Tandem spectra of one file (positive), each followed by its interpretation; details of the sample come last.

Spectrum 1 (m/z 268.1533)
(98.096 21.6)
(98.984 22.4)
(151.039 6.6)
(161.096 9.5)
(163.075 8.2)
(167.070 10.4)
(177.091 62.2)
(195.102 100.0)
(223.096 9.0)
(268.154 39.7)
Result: Neutral losses: C3H9NO2 to 177.091. By mass alone: 167.070 C9H11O3+, 98.096 C6H12N+. Formula candidates: C14H22NO4+, score 0.37. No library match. tR 4.0 min.

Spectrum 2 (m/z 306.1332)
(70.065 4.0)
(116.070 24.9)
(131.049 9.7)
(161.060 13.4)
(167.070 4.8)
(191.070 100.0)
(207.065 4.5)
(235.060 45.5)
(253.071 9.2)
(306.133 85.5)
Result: Main product ions: 235.060 C12H11O5+, 191.070 C11H11O3+, 161.060 C10H9O2+, 116.070 C5H10NO2+. [M+H]+ of C16H19NO5; best candidate, uncertain: nesocodin (oxo-form), COC1=CC(=CC=CN2CCCC2C(=O)O)C=C(OC)C1=O. Class: Carboxylic acids and derivatives. (p = 0.61). tR 4.1 min.
Chance of each structure for C16H19NO5 [M+H]+: nesocodin (oxo-form), COC1=CC(=CC=CN2CCCC2C(=O)O)C=C(OC)C1=O (0.61); none of these (0.39)

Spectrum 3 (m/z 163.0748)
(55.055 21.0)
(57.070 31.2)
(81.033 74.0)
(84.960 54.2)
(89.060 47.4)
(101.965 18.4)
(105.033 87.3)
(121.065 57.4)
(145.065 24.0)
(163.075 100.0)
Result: Neutral losses: H2O to 145.065, C2H2O to 121.065. Main product ions: 145.065 C10H9O+, 121.065 C8H9O+, 105.033 C7H5O+, 81.033 C5H5O+. Likely formula C10H10O2 ([M+H]+, ion C10H11O2+). (p = 0.76). tR 4.1 min.
Chance of each structure for C10H10O2 [M+H]+: Benzoylacetone, CC(=O)CC(=O)c1ccccc1 (0.16); none of these (0.84)

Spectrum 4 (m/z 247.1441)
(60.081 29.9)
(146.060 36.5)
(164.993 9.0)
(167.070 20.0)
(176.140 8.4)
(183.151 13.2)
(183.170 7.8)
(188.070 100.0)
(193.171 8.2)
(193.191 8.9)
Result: Neutral losses: C3H9N to 188.070. By mass alone: 60.081 C3H10N+. Formula candidates: C14H19N2O2+, score 0.24. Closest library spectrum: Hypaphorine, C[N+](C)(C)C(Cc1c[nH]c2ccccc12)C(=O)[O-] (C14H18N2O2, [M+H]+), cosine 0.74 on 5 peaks; too weak to name it. tR 4.1 min.

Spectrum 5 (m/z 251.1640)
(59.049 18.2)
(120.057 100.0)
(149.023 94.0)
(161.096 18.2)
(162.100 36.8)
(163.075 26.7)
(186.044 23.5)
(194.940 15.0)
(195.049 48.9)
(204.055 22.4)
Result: Likely formula C15H22O3 ([M+H]+, ion C15H23O3+). Some main peaks are unassigned, so the spectrum may be mixed. tR 4.3 min.

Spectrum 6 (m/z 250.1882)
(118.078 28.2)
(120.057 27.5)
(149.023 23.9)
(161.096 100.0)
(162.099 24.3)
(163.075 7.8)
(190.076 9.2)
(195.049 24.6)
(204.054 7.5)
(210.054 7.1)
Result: Best ion formula, uncertain: C16H25O2+. The selected precursor is its M+1 isotope peak. (p = 0.89). tR 4.3 min.

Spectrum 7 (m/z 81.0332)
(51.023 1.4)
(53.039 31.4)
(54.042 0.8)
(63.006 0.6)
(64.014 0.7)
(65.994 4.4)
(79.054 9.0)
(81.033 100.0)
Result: Neutral losses: CO to 53.039. Best ion formula, uncertain: C5H5O+. This scan alone may not settle the call. (p = 0.81). tR 4.4 min.
Chance of each structure: cyclopent-2-yn-1-one, O=C1C#CCC1 as [M+H]+ (0.10); Furfuryl alcohol, OCc1ccco1 as [M+H-H2O]+ (0.03); none of these (0.87)

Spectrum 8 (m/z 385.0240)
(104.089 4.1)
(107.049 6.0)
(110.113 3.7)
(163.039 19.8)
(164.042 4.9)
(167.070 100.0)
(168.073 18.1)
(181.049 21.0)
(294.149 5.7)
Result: By mass alone: 167.070 C9H11O3+, 107.049 C7H7O+. No confident formula. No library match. tR 4.4 min.

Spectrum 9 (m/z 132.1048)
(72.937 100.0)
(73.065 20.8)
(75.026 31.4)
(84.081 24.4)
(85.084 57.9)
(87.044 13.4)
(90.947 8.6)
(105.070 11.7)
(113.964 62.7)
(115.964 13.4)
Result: Fragments: 87.044 C4H7O2+, 84.081 C5H10N+, 73.065 C4H9O+. Likely formula C6H13NO2 ([M+H]+, ion C6H14NO2+). Some main peaks are unassigned, so the spectrum may be mixed. tR 4.4 min.

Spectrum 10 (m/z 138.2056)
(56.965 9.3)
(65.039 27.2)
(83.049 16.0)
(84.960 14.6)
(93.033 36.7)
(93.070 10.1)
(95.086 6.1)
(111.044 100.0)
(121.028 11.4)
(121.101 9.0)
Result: No confident formula. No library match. tR 4.4 min.

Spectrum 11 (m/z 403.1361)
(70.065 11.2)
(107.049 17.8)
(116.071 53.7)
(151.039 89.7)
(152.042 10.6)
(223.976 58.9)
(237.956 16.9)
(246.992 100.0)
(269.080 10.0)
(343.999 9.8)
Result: By mass alone: 116.071 C5H10NO2+, 107.049 C7H7O+, 70.065 C4H8N+. No confident formula. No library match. tR 4.4 min.

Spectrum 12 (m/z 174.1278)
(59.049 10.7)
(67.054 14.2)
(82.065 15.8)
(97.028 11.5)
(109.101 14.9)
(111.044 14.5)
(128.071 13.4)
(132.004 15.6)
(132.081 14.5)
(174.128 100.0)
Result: Neutral losses: C3H6 to 132.081. Assigned ions: 132.081 C9H10N+, 109.101 C8H13+, 82.065 C5H8N+, 67.054 C5H7+. Best ion formula, uncertain: C12H16N+. tR 4.4 min.

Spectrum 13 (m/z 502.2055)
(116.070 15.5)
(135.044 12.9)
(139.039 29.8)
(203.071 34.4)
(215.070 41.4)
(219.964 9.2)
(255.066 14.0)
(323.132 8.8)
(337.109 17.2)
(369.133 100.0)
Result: By mass alone: 139.039 C7H7O3+, 116.070 C5H10NO2+. No confident formula. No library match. tR 4.5 min.

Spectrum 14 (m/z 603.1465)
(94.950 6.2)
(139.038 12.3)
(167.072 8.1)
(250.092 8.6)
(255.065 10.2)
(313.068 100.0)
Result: Assigned ions: 313.068 C15H14NaO6+, 255.065 C15H11O4+, 139.038 C7H7O3+. Best ion formula, uncertain: C30H28NaO12+. (p = 0.65). tR 4.5 min.

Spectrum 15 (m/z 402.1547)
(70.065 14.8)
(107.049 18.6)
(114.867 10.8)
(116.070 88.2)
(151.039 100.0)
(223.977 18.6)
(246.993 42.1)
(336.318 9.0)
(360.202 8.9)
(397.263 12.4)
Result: By mass alone: 116.070 C5H10NO2+, 107.049 C7H7O+, 70.065 C4H8N+. No confident formula. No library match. tR 4.5 min.

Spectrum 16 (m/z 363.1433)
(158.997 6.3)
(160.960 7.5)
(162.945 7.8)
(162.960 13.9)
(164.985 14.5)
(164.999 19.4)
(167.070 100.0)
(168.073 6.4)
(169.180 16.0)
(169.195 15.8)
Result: Best ion formula, uncertain: C19H23O7+. (p = 0.81). tR 4.5 min.

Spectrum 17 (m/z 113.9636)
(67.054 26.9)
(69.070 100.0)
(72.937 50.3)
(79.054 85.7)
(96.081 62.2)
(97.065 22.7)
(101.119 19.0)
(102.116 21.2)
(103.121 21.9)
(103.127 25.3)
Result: No confident formula. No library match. tR 4.5 min.

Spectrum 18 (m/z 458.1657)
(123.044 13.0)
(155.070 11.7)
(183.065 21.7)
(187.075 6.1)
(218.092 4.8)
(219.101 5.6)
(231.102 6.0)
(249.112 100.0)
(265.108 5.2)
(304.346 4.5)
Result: Main product ions: 249.112 C14H17O4+, 183.065 C9H11O4+, 155.070 C8H11O3+, 123.044 C7H7O2+. Likely formula C20H24O11 ([M+NH4]+, ion C20H28NO11+). (p = 0.72). tR 4.5 min.

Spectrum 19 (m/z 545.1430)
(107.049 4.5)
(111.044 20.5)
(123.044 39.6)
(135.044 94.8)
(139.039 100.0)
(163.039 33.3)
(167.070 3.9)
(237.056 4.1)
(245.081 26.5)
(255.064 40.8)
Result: Assigned ions: 255.064 C15H11O4+, 139.039 C7H7O3+, 135.044 C8H7O2+. Best ion formula, uncertain: C30H25O10+. (p = 0.76). tR 4.6 min.

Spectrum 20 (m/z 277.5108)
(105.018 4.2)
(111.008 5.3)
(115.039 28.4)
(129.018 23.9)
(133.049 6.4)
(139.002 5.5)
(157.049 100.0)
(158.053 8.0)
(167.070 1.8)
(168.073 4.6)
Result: No confident formula. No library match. tR 4.6 min.

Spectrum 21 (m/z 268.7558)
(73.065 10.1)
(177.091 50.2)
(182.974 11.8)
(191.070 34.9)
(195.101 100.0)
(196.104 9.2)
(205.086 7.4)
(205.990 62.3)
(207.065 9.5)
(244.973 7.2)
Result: No confident formula. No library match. tR 4.6 min.

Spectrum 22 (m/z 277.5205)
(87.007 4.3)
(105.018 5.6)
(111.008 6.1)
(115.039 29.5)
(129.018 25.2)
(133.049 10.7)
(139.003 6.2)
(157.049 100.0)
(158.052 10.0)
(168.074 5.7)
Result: No confident formula. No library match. tR 4.6 min.

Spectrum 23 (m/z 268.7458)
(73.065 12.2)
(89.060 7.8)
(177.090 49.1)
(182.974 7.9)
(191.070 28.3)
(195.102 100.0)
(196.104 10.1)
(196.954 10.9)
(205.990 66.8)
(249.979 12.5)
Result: No confident formula. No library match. tR 4.6 min.

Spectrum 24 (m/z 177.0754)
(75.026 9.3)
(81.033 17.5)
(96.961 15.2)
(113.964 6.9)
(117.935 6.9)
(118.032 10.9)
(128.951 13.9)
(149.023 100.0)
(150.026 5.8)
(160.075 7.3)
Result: Best ion formula, uncertain: C7H13O5+. Some main peaks are unassigned, so the spectrum may be mixed. tR 4.6 min.

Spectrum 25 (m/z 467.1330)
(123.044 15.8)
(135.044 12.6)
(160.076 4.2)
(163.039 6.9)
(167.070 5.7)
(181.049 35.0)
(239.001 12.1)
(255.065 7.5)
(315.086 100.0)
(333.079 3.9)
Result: Fragments: 315.086 C17H15O6+, 181.049 C9H9O4+. Best ion formula, uncertain: C25H23O9+. (p = 0.83). tR 4.6 min.

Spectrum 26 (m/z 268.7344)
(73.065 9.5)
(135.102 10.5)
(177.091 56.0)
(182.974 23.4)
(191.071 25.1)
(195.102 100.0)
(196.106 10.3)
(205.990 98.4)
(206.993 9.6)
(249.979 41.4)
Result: No confident formula. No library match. tR 4.7 min.

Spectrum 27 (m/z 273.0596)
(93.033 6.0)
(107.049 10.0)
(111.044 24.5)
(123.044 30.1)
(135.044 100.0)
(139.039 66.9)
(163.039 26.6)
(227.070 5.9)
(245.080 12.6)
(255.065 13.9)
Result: By mass alone: 139.039 C7H7O3+, 123.044 C7H7O2+, 111.044 C6H7O2+. Formula candidates: C11H13O8+, score 0.31. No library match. tR 4.7 min.

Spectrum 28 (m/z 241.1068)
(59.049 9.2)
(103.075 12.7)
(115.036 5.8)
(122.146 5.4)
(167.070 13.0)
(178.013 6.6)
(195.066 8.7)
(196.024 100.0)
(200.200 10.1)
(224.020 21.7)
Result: Composition C12H17O5+; not identified further. Another ion of the same compound would help confirm this. Some main peaks are unassigned, so the spectrum may be mixed. tR 4.7 min.

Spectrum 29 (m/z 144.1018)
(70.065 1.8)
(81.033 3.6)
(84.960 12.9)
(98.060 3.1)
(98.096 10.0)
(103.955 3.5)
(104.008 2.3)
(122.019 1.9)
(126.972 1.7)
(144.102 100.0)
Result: Neutral losses: CH2O2 to 98.096, C2H6O to 98.060. Fragments: 98.096 C6H12N+, 81.033 C5H5O+. Composition C7H14NO2+; not identified further. tR 4.7 min.

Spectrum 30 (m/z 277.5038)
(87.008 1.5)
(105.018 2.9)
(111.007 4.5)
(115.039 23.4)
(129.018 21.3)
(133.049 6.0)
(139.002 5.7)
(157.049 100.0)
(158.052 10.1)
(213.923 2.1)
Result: No confident formula. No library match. tR 4.7 min.

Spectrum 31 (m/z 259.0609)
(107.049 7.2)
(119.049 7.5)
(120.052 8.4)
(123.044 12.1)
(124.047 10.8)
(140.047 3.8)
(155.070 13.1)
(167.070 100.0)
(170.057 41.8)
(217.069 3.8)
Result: By mass alone: 123.044 C7H7O2+, 107.049 C7H7O+. No confident formula. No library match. tR 4.8 min.

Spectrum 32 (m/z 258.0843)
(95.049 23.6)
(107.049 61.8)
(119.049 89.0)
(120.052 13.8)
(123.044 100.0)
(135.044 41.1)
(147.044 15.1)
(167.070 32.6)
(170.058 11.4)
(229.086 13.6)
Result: By mass alone: 123.044 C7H7O2+, 107.049 C7H7O+, 95.049 C6H7O+. No confident formula. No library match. tR 4.8 min.

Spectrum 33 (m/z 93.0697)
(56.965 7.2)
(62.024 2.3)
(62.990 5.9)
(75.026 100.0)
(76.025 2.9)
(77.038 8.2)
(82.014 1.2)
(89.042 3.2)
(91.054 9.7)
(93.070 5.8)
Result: Composition C7H9+; not identified further. Some main peaks are unassigned, so the spectrum may be mixed. tR 4.8 min.

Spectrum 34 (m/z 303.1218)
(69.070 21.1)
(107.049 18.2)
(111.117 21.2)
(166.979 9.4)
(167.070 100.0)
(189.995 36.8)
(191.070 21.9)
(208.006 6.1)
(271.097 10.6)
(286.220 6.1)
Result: Main product ions: 191.070 C11H11O3+, 167.070 C9H11O3+, 107.049 C7H7O+, 69.070 C5H9+. Likely formula C17H18O5 ([M+H]+, ion C17H19O5+). (p = 0.88). tR 4.9 min.

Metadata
Organisms in the study include: Aspergillaceae sp., Meruliaceae sp.
Acquired on: Q Exactive Plus
Preparation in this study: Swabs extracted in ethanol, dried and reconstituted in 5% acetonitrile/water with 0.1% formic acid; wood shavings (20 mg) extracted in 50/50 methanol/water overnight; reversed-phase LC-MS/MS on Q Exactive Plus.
Extract: 50/50 methanol/water
Material: unwetted wood shavings
Project: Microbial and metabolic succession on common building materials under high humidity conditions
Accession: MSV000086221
